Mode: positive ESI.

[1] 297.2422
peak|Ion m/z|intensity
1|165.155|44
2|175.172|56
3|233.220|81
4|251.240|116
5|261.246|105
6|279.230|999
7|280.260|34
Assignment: The ion is C18H33O3+. Retention time: 519 s.

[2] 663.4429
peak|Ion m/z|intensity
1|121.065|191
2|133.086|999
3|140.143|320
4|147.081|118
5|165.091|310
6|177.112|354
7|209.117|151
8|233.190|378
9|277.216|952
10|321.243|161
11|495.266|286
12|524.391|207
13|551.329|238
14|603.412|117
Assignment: Small ions: 140.143 C9H18N+, 133.086 C6H13O3+, 121.065 C8H9O+. No formula scored well. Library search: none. Retention time: 545 s.

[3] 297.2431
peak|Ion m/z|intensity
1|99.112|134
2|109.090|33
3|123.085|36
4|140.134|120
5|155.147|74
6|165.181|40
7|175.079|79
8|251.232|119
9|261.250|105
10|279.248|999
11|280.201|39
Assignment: The ion is C18H33O3+. This scan alone may not settle the call. Some main peaks are unassigned, so the spectrum may be mixed. Retention time: 582 s.

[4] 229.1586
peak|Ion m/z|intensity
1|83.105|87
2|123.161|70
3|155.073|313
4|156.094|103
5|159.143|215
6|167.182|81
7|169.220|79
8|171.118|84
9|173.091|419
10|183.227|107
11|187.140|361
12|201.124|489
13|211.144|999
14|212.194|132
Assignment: The ion is C16H21O+. This scan alone may not settle the call. Some main peaks are unassigned, so the spectrum may be mixed. Retention time: 606 s.

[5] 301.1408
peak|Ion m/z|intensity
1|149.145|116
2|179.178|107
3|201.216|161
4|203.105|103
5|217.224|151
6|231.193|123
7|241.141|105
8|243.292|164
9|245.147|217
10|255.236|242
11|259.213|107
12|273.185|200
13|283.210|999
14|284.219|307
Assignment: Best ion formula, uncertain: C16H22NaO4+. Some main peaks are unassigned, so the spectrum may be mixed. Retention time: 607 s.

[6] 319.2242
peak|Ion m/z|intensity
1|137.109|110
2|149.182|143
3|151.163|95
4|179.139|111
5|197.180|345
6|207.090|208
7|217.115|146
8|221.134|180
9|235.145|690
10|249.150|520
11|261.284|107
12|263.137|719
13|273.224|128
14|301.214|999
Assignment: The ion is C18H32NaO3+. This ion alone may not settle the call. Some main peaks are unassigned, so the spectrum may be mixed. Retention time: 626 s.

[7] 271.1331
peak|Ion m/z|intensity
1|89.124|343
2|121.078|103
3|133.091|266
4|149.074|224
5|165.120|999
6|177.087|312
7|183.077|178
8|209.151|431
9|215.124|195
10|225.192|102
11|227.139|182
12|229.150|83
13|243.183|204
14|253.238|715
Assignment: The ion is C17H19O3+. This scan alone may not settle the call. Some main peaks are unassigned, so the spectrum may be mixed. Retention time: 650 s.

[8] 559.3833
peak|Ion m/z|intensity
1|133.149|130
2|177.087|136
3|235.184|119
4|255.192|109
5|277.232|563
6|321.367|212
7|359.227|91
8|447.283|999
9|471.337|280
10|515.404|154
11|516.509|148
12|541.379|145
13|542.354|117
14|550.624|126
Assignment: The ion is C30H55O9+. This scan alone may not settle the call. Some main peaks are unassigned, so the spectrum may be mixed. Retention time: 669 s.

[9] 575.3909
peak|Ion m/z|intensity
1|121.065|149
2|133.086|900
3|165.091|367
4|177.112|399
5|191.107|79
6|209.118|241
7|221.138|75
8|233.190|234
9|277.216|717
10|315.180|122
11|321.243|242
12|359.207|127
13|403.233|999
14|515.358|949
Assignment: Small ions: 165.091 C10H13O2+, 133.086 C6H13O3+, 121.065 C8H9O+. Candidate ion formulas, none certain: C29H55N2O9+ (score 0.17, explains 100%). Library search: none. Retention time: 719 s.

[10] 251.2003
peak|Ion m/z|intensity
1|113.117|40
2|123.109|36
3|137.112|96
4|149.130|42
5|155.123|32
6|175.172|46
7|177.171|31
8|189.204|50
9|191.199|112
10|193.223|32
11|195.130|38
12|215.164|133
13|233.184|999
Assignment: The ion is C16H27O2+. This scan alone may not settle the call. Some main peaks are unassigned, so the spectrum may be mixed. Retention time: 731 s.

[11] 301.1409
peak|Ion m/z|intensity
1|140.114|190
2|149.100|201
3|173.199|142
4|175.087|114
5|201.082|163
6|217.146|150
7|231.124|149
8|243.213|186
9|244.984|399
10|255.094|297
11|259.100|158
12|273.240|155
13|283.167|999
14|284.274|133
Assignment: The ion is C16H22NaO4+. This ion alone may not settle the call. Some main peaks are unassigned, so the spectrum may be mixed. Retention time: 739 s.

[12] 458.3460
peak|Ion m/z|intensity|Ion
1|103.039|507|C4H7O3+
2|121.065|767|C8H9O+
3|133.086|829|
4|147.081|164|C10H11O+
5|165.091|974|C10H13O2+
6|177.112|187|
7|209.117|400|C12H17O3+
8|227.128|92|C12H19O4+
9|247.206|331|C17H27O+
10|271.154|99|C14H23O5+ (C11H25NO lost)
11|277.217|95|
12|291.232|483|
13|315.180|999|C16H27O6+ (C9H21N lost)
14|441.321|81|C25H45O6+ (NH3 lost)
Assignment: Tentatively CCCCCCC(C)(C)c1ccc(OCCOCCOCCOCCOCCO)cc1 or a related isomer (C25H44O6, [M+NH4]+). Confidence 0.51. Retention time: 772 s.
Possible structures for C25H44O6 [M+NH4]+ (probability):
  CCCCCCC(C)(C)c1ccc(OCCOCCOCCOCCOCCO)cc1, p=39%
  CCCCCCCCCc1ccc(OCCOCCOCCOCCOCCO)cc1, p=16%
  none of these, p=45%

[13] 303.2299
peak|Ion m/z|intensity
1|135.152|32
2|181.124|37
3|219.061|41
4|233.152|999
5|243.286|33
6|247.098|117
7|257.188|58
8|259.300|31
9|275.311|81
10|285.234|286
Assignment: Best ion formula, uncertain: C18H32NaO2+. This ion alone may not settle the call. Retention time: 798 s.

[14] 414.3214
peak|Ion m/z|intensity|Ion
1|121.065|268|C8H9O+
2|123.118|216|C9H15+
3|133.086|169|
4|165.091|518|C10H13O2+
5|209.118|263|C12H17O3+
6|249.972|114|
7|271.154|999|C14H23O5+ (C9H21N lost)
8|285.170|177|C15H25O5+ (C8H19N lost)
9|315.160|119|
10|325.275|119|C20H37O3+ (C3H7NO2 lost)
11|356.156|405|
12|357.160|926|
13|358.166|532|
14|374.725|104|
Assignment: Best ion formula, uncertain: C23H44NO5+. Confidence 0.87. Retention time: 805 s.

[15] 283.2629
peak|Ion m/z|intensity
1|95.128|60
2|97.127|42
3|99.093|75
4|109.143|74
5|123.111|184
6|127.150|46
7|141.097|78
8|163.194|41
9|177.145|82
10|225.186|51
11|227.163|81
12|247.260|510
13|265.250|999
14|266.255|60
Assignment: Best ion formula, uncertain: C18H35O2+. Retention time: 835 s.

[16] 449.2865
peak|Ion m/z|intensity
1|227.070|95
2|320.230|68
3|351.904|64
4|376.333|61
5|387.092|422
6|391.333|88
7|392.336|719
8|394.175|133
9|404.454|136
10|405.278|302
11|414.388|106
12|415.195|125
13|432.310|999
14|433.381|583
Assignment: The ion is C24H42NaO6+. This ion alone may not settle the call. Retention time: 859 s.

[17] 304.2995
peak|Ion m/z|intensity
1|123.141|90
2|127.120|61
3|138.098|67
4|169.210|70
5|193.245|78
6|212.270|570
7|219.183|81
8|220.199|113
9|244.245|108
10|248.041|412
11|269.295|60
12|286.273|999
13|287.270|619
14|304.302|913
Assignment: The ion is C21H38N+. This scan alone may not settle the call. Some main peaks are unassigned, so the spectrum may be mixed. Retention time: 863 s.

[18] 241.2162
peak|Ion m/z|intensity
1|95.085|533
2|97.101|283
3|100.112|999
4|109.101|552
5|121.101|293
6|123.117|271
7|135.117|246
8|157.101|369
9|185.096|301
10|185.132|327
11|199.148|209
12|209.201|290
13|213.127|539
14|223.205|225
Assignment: Best ion formula, uncertain: C15H29O2+. Retention time: 894 s.

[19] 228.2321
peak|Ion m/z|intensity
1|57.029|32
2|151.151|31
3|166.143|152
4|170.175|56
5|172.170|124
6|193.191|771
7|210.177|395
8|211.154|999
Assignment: Mass differences fit C4H8 to 172.170. Small ions: 172.170 C10H22NO+. No formula scored well. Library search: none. Retention time: 902 s.

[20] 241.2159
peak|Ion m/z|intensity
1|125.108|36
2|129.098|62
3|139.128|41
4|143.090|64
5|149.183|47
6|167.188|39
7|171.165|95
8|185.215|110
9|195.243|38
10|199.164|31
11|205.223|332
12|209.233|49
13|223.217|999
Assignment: Best ion formula, uncertain: C15H29O2+. Some main peaks are unassigned, so the spectrum may be mixed. Retention time: 954 s.

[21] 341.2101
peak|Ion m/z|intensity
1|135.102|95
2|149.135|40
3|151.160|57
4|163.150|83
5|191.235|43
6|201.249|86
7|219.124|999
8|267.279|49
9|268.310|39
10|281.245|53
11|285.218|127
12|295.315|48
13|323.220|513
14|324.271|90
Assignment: The ion is C22H29O3+. This scan alone may not settle the call. Some main peaks are unassigned, so the spectrum may be mixed. Retention time: 979 s.

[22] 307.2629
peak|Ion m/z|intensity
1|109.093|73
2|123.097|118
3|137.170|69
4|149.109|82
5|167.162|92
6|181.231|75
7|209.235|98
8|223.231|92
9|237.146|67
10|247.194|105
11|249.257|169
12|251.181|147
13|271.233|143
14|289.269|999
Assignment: Best ion formula, uncertain: C20H35O2+. Some main peaks are unassigned, so the spectrum may be mixed. Retention time: 986 s.

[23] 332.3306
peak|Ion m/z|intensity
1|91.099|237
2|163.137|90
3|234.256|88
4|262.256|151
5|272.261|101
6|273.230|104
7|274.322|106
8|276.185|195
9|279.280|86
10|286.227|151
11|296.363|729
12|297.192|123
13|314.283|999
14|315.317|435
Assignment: The ion is C23H42N+. This scan alone may not settle the call. Retention time: 1072 s.

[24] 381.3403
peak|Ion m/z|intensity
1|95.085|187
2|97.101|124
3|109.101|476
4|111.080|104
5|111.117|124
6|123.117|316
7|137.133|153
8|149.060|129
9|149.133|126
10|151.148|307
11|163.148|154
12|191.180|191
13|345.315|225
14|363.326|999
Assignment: Small ions: 163.148 C12H19+, 151.148 C11H19+, 149.133 C11H17+, 137.133 C10H17+, 123.117 C9H15+, 111.117 C8H15+, 111.080 C7H11O+, 109.101 C8H13+, 97.101 C7H13+, 95.085 C7H11+. No formula scored well. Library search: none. Retention time: 1078 s.

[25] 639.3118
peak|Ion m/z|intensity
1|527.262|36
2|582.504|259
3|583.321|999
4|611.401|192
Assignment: Candidate ion formulas, none certain: C31H47N2O12+ (score 0.10, explains 50%). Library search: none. Retention time: 1225 s.

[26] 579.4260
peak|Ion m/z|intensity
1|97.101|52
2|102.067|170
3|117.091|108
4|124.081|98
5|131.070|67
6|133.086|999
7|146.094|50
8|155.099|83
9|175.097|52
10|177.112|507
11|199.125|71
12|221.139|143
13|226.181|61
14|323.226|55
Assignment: Small ions: 133.086 C6H13O3+, 131.070 C6H11O3+, 117.091 C6H13O2+, 97.101 C7H13+. No formula scored well. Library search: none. Retention time: 1353 s.

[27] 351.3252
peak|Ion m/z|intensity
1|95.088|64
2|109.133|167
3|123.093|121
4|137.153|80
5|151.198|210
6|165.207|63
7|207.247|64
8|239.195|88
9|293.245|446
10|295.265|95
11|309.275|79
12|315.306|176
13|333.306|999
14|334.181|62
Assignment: The ion is C23H43O2+. This scan alone may not settle the call. Some main peaks are unassigned, so the spectrum may be mixed. Retention time: 1390 s.

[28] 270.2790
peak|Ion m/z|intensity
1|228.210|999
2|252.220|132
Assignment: Best ion formula, uncertain: C17H36NO+. Some main peaks are unassigned, so the spectrum may be mixed. Retention time: 1439 s.

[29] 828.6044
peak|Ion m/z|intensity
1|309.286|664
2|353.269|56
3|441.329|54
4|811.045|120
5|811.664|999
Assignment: The ion is C42H86NO14+. This scan alone may not settle the call. Some main peaks are unassigned, so the spectrum may be mixed. Retention time: 1445 s.

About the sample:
Organism or sample type: Homo sapiens
Instrument: LTQ Orbitrap Velos
Method: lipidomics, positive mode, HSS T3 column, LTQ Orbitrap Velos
Time: 24 h
Material: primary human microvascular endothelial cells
Extract: MPLEx chloroform phase (lipids)
Treatment: mock infection
Title: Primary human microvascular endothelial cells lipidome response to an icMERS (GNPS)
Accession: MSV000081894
